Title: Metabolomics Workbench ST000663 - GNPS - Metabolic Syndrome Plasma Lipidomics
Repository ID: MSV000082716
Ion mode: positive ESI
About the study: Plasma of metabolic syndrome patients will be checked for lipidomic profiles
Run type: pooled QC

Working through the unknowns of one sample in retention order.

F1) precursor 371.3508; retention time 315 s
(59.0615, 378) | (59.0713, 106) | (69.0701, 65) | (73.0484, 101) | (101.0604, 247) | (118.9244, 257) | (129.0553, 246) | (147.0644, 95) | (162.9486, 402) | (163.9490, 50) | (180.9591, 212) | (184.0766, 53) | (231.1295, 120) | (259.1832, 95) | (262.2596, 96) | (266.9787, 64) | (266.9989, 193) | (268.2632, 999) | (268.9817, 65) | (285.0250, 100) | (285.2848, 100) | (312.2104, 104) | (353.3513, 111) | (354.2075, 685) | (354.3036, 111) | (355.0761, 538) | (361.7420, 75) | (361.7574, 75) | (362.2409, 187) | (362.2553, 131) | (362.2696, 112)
Small ions: 129.0553 C6H9O3+, 101.0604 C5H9O2+, 69.0701 C5H9+, 59.0615 C2H7N2+. No confident formula. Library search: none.

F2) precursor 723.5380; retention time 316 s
(540.4745, 212) | (664.4677, 303) "C36H68NNaO6P+ (C3H9N lost)" | (723.5415, 999) "C39H77N2NaO6P+ (precursor)"
Tentatively the lipid SM 34:2;O2 (C39H77N2O6P, [M+Na]+).

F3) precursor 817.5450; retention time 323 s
(217.1586, 201) "C15H21O+" | (219.1748, 922) "C15H23O+" | (260.1648, 76) "C16H22NO2+" | (346.1770, 228) "C18H24N3O4+" | (564.3425, 838) "C33H46N3O5+" | (632.3320, 240) "C36H46N3O7+" | (688.3947, 327) "C40H54N3O7+" | (744.4572, 205) "C44H62N3O7+ (C4H11N lost)" | (782.5081, 368) "C48H68N3O6+ (H2O + NH3 lost)" | (817.5469, 999) "C48H73N4O7+ (precursor)"
Ion C48H73N4O7+, likely [M+NH4]+ of C48H69N3O7; structure open. Likely class: Benzene and substituted derivatives.
Possible structures for C48H69N3O7 [M+NH4]+ (probability): CC(C)(C)c1cc(Cn2c(=O)n(Cc3cc(C(C)(C)C)c(O)c(C(C)(C)C)c3)c(=O)n(C(O)c3cc(C(C)(C)C)c(O)c(C(C)(C)C)c3)c2=O)cc(C(C)(C)C)c1O (in silico) (0.12); CC(C)(C)c1cc(Cn2c(=O)n(Cc3cc(C(C)(C)C)c(O)c(C(C)(C)C)c3)c(=O)n(Cc3cc(C(C)(C)C)c(O)c(C(C)(C)CO)c3)c2=O)cc(C(C)(C)C)c1O (in silico) (0.04); not listed (0.84)

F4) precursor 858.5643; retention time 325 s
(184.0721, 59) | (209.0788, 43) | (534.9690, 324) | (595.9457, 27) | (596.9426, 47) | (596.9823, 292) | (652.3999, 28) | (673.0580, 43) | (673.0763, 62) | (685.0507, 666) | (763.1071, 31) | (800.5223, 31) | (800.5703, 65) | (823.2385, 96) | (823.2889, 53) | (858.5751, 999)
Best ion formula, uncertain: C50H76N5O7+. Another ion of the same compound would help confirm this.

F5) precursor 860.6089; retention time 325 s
(262.2518, 120) "C18H32N+" | (264.2669, 39) | (413.2713, 37) | (469.3138, 44) | (470.3073, 30) "C32H40NO2+" | (500.4809, 135) | (518.4938, 702) "C34H64NO2+" | (531.2060, 62) | (535.9780, 34) | (536.4996, 108) | (536.9680, 88) | (598.9871, 54) | (675.5244, 30) | (680.5476, 55) "C40H74NO7+" | (686.0562, 60) | (687.0577, 209) | (798.4586, 36) | (800.5361, 147) | (802.5236, 33) | (825.2158, 33) | (842.5955, 714) "C46H84NO12+ (H2O lost)" | (860.6069, 999) "C46H86NO13+ (precursor)"
Tentatively the lipid Hex2Cer 34:2;O2 (C46H85NO13, [M+H]+).

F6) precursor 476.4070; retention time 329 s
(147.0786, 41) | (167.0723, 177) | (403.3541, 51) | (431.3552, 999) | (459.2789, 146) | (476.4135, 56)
Tentative formulas, best first: C30H54NO3+ (score 0.47, explains 60%). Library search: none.

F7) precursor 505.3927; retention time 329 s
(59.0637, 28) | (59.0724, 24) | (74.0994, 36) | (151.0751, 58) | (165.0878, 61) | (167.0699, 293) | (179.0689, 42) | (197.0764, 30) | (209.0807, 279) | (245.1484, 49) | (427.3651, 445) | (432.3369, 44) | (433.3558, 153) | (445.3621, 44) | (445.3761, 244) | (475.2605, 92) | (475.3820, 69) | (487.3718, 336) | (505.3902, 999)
Losses from the precursor: CH2O to 475.3820, C2H4O2 to 445.3761. No confident formula. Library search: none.

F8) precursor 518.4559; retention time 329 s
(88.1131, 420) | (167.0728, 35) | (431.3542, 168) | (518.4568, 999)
Tentative formulas, best first: C33H60NO3+ (score 0.65, explains 75%). If right, neutral C33H59NO3, [M+H]+. If C33H60NO3+: fragment formulas: 431.3542 C28H47O3+, 88.1131 C5H14N+. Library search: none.

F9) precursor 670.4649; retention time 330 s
(119.0858, 257) "C9H11+" | (519.3692, 93) "C31H51O6+" | (653.4384, 999) "C40H61O7+ (NH3 lost)" | (670.4667, 454) "C40H64NO7+ (precursor)"
Ion C40H64NO7+, likely [M+NH4]+ of C40H60O7; structure open.
Possible structures for C40H60O7 [M+NH4]+ (probability): CCCCCCCCCCCCCCCCCC(=O)OCC(O)C1OC(c2ccc(C)cc2)OC2COC(c3ccc(C)cc3)OC21 (0.30); CCCCCCCCCCCCCCCCCC(=O)OCC(O)C1OC(c2ccc(C)c(C)c2)OC2COC(c3ccccc3)OC21 (in silico) (0.03); CCCCCCCCCCCCCCCC(=O)OCC(O)C1OC(c2ccc(CC)cc2)OC2COC(c3ccc(CC)cc3)OC21 (in silico) (0.03); not listed (0.64)

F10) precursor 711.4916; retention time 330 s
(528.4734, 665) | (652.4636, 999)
Best ion formula, uncertain: C42H67N2O7+. Another ion of the same compound would help confirm this.

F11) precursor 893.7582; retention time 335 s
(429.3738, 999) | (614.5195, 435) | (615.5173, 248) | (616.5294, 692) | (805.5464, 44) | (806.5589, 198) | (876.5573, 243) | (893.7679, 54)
Best ion formula, uncertain: C58H101O6+. Another ion of the same compound would help confirm this. Much of the strong signal is not assigned to this ion.

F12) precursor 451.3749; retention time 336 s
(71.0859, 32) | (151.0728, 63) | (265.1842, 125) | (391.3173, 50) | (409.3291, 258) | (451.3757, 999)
Losses from the precursor: C3H6 to 409.3291. Small ions: 71.0859 C5H11+. No confident formula. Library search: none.

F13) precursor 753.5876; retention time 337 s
(146.9814, 76) | (184.0731, 591) "C5H15NO4P+" | (547.4550, 34) | (548.4742, 147) | (569.4526, 91) | (570.4558, 417) | (693.4414, 124) | (694.4484, 675) | (735.5739, 38) | (753.5916, 999) "C43H82N2O6P+ (precursor)"
Best ion formula, uncertain: C43H82N2O6P+.

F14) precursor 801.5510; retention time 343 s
(203.1430, 44) "C14H19O+" | (219.1743, 999) "C15H23O+" | (728.4614, 72) "C44H62N3O6+ (C4H11N lost)" | (784.5235, 343) "C48H70N3O6+ (NH3 lost)" | (801.5478, 549) "C48H73N4O6+ (precursor)"
Tentatively Irganox 3114, CC(C)(C)c1cc(Cn2c(=O)n(Cc3cc(C(C)(C)C)c(O)c(C(C)(C)C)c3)c(=O)n(Cc3cc(C(C)(C)C)c(O)c(C(C)(C)C)c3)c2=O)cc(C(C)(C)C)c1O (C48H69N3O6, [M+NH4]+). Likely class: Benzene and substituted derivatives.
Possible structures for C48H69N3O6 [M+NH4]+ (probability): Irganox 3114, CC(C)(C)c1cc(Cn2c(=O)n(Cc3cc(C(C)(C)C)c(O)c(C(C)(C)C)c3)c(=O)n(Cc3cc(C(C)(C)C)c(O)c(C(C)(C)C)c3)c2=O)cc(C(C)(C)C)c1O (0.66); not listed (0.34)

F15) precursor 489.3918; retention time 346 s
(57.0717, 49) | (131.0890, 62) | (133.1030, 50) | (149.0952, 93) "C10H13O+" | (159.0776, 96) | (165.0906, 91) "C10H13O2+" | (177.0912, 301) "C11H13O2+" | (191.1348, 105) | (233.1615, 83) | (303.2361, 57) | (373.3000, 42) | (400.9828, 65) | (411.3615, 66) "C29H47O+ (C2H6O3 lost)" | (429.3716, 944) "C29H49O2+ (C2H4O2 lost)" | (489.3955, 999) "C31H53O4+ (precursor)"
Best ion formula, uncertain: C31H53O4+. This scan alone may not settle the call.

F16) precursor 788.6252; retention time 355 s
(184.0732, 210) | (502.3249, 11) | (599.5023, 12) | (603.5318, 46) | (647.5016, 156) "C36H72O7P+" | (728.5248, 11) | (729.5037, 9) | (770.6215, 16) "C43H85N3O6P+ (H2O lost)" | (776.5854, 17) | (777.5781, 10) | (782.5667, 31) | (783.5648, 12) | (788.6238, 999) "C43H87N3O7P+ (precursor)"
Likely the lipid SM 38:3;O3 (C43H83N2O7P, [M+NH4]+). This scan alone may not settle the call.
